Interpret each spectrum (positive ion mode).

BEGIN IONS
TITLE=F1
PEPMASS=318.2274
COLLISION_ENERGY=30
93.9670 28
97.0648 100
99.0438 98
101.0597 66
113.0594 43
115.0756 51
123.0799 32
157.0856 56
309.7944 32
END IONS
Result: Tentative composition C16H32NO5+. Estimated probability 0.83. The spectrum may be mixed. Eluted at 30.0 min.
Peak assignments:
- m/z 97.0648 C6H9O+
- m/z 99.0438 C5H7O2+
- m/z 101.0597 C5H9O2+
- m/z 113.0594 C6H9O2+
- m/z 115.0756 C6H11O2+
- m/z 123.0799 C8H11O+
- m/z 157.0856 C8H13O3+

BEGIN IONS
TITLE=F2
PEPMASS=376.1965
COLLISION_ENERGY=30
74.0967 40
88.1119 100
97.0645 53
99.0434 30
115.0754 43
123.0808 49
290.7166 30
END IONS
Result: Tentative composition C17H30NO8+. A better scan would help confirm this. Estimated probability 0.84. The spectrum may be mixed. Eluted at 30.0 min.
Peak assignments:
- m/z 97.0645 C6H9O+
- m/z 99.0434 C5H7O2+
- m/z 115.0754 C6H11O2+
- m/z 123.0808 C8H11O+

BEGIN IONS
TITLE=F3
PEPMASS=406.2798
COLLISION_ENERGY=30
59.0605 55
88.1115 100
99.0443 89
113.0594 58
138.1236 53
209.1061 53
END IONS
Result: Tentative composition C20H40NO7+. Estimated probability 0.65. The spectrum may be mixed. Eluted at 30.0 min.
Peak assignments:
- m/z 88.1115 C5H14N+
- m/z 99.0443 C5H7O2+
- m/z 113.0594 C6H9O2+

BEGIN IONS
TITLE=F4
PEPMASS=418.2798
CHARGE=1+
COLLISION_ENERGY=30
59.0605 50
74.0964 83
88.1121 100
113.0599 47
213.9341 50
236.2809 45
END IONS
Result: Tentative composition C21H40NO7+. A better scan would help confirm this. Estimated probability 0.89. The spectrum may be mixed. Eluted at 30.0 min.
Peak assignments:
- m/z 74.0964 C4H12N+
- m/z 88.1121 C5H14N+
- m/z 113.0599 C6H9O2+

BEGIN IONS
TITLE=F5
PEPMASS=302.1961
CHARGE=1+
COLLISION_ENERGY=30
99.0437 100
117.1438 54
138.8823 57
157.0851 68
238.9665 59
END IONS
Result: Composition C15H28NO5+; not identified further. Some main peaks are unassigned, so the spectrum may be mixed. Eluted at 30.0 min.

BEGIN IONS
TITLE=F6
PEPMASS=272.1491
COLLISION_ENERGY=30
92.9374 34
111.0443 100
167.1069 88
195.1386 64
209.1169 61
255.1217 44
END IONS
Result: Tentative composition C13H22NO5+. Estimated probability 0.83. Eluted at 30.0 min.
Peak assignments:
- m/z 111.0443 C6H7O2+
- m/z 167.1069 C10H15O2+
- m/z 209.1169 C12H17O3+
- m/z 255.1217 C13H19O5+

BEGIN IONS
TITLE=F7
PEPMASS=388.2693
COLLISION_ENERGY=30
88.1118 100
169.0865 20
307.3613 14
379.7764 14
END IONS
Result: Tentative composition C20H38NO6+. Estimated probability 0.89. The spectrum may be mixed. Eluted at 30.0 min.
Peak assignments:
- m/z 88.1118 C5H14N+
- m/z 169.0865 C9H13O3+

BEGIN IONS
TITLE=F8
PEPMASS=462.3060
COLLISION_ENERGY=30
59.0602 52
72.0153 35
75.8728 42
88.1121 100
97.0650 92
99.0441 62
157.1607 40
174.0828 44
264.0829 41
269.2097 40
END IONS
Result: Tentative composition C23H44NO8+. This ion alone may not settle the call. Estimated probability 0.58. The spectrum may be mixed. Eluted at 30.0 min.
Peak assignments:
- m/z 88.1121 C5H14N+
- m/z 97.0650 C6H9O+
- m/z 99.0441 C5H7O2+
- m/z 269.2097 C16H29O3+

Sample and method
Species: Caenorhabditis elegans
MS platform: Thermo Orbitrap ID-X Tribrid
Genotype: osm-8(dr170) mutant
Material: whole worms (day 1 adults)
Method: positive mode lipidomics, C18
Time: day 1 adult
Medium: NGM plates with OP50, 51 mM NaCl
This injection: sample source: C.Elegans tissue
Study: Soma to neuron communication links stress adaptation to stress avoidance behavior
